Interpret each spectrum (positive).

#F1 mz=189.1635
95.085 12 C7H11+
105.070 30 C8H9+
119.086 36 C9H11+
133.101 47 C10H13+
147.116 16 C11H15+
149.024 49
156.131 7
189.164 100 C14H21+ (precursor)
-> Ion formula C14H21+; adduct and structure open. RT = 8.0 min.
Ranked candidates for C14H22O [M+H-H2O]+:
- C=C(C)C1CCC2(C)CCC(O)C=C2C1 (0.09)
- CC1=CC2(C=CC(C)O2)C(C(C)C)CC1 (0.03)
- 7,7-dimethyl-6-methylidenetricyclo[6.2.1.01,5]undecan-3-ol, C=C1C2CC(O)CC23CCC(C3)C1(C)C (0.03)
- not listed (0.85)

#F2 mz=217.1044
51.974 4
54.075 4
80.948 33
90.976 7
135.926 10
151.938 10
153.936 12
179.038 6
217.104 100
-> Reads as inorganic or metal-containing ion. RT = 8.1 min

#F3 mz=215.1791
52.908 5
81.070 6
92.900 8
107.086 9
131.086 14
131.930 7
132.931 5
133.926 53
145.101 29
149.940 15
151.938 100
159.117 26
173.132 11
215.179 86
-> Ion formula C16H23+; adduct and structure open. This scan alone may not settle the call. Some main peaks are unassigned, so the spectrum may be mixed. RT = 8.1 min

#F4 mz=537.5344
75.003 4
81.925 4
91.912 6
281.295 38 C18H37N2+
282.278 100 C18H36NO+
283.281 6
299.306 24 C18H39N2O+
399.327 5
408.744 6
483.380 7
-> Tentatively N-[2-(hexadecanoylamino)ethyl]hexadecanamide, CCCCCCCCCCCCCCCC(=O)NCCNC(=O)CCCCCCCCCCCCCCC or a related isomer (C34H68N2O2, [M+H]+). Likely class: Fatty Acyls. RT = 8.1 min.
Ranked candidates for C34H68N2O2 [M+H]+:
- N-[2-(hexadecanoylamino)ethyl]hexadecanamide, CCCCCCCCCCCCCCCC(=O)NCCNC(=O)CCCCCCCCCCCCCCC (0.67)
- not listed (0.33)

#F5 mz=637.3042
57.070 74 C4H9+
83.049 45 C5H7O+
91.054 5 C7H7+
141.070 6 C11H9+
147.117 56 C11H15+
227.047 5 C10H12O4P+
239.047 16 C11H12O4P+
295.108 5 C15H20O4P+
337.022 100 C11H15O8P2+
393.085 52 C15H23O8P2+
469.114 22
525.180 61 C25H35O8P2+
581.243 96 C29H43O8P2+
582.246 17
637.305 17 C33H51O8P2+ (precursor)
-> Ion formula probably C33H51O8P2+. RT = 8.1 min.
Ranked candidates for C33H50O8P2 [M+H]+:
- CC(C)(C)c1ccc(OP2(=O)OCC3(CO2)COP(=O)(Oc2ccc(C(C)(C)C)cc2C(C)(C)C)OC3)c(C(C)(C)C)c1 (0.49)
- not listed (0.51)

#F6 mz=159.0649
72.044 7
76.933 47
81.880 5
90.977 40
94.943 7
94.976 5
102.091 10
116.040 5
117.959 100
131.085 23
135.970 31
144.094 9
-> Reads as inorganic or metal-containing ion. This scan alone may not settle the call. RT = 8.1 min

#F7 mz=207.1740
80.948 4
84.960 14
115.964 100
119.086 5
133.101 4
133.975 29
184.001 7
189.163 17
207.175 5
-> Ion formula C14H23O+; adduct and structure open. This scan alone may not settle the call. Some main peaks are unassigned, so the spectrum may be mixed. RT = 8.1 min

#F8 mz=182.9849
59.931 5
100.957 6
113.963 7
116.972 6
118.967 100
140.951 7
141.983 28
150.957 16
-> Reads as inorganic or metal-containing ion. RT = 8.1 min

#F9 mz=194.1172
58.066 18 C3H8N+
71.929 3
71.952 3
107.049 3 C7H7O+
111.968 14
112.967 3
129.979 8
130.967 20
135.044 68 C8H7O2+
148.977 31
194.117 100 C11H16NO2+ (precursor)
-> Tentatively (4-carboxyphenyl)methyl-trimethylazanium, C[N+](C)(C)Cc1ccc(C(=O)O)cc1 (C11H16NO2, [M]+). RT = 8.2 min.
Ranked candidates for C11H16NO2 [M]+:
- (4-carboxyphenyl)methyl-trimethylazanium, C[N+](C)(C)Cc1ccc(C(=O)O)cc1 (0.53)
- not listed (0.47)

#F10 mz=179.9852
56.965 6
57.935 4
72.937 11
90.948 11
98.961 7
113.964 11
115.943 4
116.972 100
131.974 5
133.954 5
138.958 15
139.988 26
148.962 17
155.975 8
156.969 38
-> Likely iron adduct ion: FeC5H6N3O+. RT = 8.2 min

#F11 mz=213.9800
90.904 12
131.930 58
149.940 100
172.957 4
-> Reads as inorganic or metal-containing ion. RT = 8.2 min

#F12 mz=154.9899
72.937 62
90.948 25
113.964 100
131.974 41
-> Reads as inorganic or metal-containing ion. RT = 8.2 min

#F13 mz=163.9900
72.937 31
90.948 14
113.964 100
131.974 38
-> Reads as inorganic or metal-containing ion. RT = 8.2 min

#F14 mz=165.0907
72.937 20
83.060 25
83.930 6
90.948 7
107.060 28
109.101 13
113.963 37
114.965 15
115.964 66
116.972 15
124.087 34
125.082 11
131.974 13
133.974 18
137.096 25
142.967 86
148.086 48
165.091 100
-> Ion formula C10H13O2+; adduct and structure open. Some main peaks are unassigned, so the spectrum may be mixed. RT = 8.2 min

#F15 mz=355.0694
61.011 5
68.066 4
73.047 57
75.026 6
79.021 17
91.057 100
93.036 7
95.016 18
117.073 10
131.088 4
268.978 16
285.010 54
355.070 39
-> Reads as siloxane background ion. RT = 8.2 min

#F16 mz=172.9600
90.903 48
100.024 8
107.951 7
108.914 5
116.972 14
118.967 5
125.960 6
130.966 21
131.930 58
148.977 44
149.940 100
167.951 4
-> Reads as inorganic or metal-containing ion. RT = 8.2 min

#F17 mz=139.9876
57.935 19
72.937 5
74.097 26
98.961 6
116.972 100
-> Reads as inorganic or metal-containing ion. RT = 8.3 min

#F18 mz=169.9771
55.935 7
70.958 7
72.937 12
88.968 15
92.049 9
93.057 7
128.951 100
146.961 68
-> Reads as inorganic or metal-containing ion. RT = 8.3 min

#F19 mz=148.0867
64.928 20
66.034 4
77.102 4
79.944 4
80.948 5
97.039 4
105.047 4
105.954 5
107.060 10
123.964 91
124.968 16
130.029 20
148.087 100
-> Ion formula probably C8H10N3+. Some main peaks are unassigned, so the spectrum may be mixed. RT = 8.5 min

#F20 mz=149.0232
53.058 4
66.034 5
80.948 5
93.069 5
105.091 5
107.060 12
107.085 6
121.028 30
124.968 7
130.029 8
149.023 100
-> Ion formula probably C8H5O3+. RT = 8.5 min

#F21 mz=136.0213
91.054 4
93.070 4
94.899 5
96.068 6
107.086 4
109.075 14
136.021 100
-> Reads as inorganic or metal-containing ion. This scan alone may not settle the call. RT = 8.5 min

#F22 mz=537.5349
281.294 30 C18H37N2+
282.279 100 C18H36NO+
283.281 5
299.306 25 C18H39N2O+
345.972 4
404.742 4
-> [M+H]+ of C34H68N2O2; probably N-[2-(hexadecanoylamino)ethyl]hexadecanamide, CCCCCCCCCCCCCCCC(=O)NCCNC(=O)CCCCCCCCCCCCCCC or a near isomer. Likely class: Fatty Acyls. RT = 8.6 min.
Ranked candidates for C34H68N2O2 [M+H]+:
- N-[2-(hexadecanoylamino)ethyl]hexadecanamide, CCCCCCCCCCCCCCCC(=O)NCCNC(=O)CCCCCCCCCCCCCCC (0.72)
- 2-hexyl-N-[2-(2-hexyldecanoylamino)ethyl]decanamide, CCCCCCCCC(CCCCCC)C(=O)NCCNC(=O)C(CCCCCC)CCCCCCCC (0.04)
- not listed (0.24)

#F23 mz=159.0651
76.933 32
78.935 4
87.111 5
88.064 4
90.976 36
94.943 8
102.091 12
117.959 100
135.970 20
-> Reads as inorganic or metal-containing ion. RT = 8.6 min

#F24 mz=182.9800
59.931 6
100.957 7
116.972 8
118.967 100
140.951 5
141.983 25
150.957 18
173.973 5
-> Reads as inorganic or metal-containing ion. RT = 8.6 min

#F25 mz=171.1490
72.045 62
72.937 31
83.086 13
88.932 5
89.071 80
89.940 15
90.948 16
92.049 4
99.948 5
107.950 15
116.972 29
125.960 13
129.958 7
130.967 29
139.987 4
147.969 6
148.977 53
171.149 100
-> Ion formula probably C9H19N2O+. This spectrum alone may not be enough to confirm it. RT = 8.7 min

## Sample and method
Organism: Mus musculus
Mass spectrometer: Q Exactive
Method: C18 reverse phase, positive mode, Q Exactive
Extract: methanol-water (1:1)
Treatment: BBS (control)
Material: stool
Latitude and longitude as deposited: 42.06 N, 87.67 W
Sleep: sleep deprivation
Time: necropsy
Strain: C57BL/6N
Project: ONR Primary - Stool
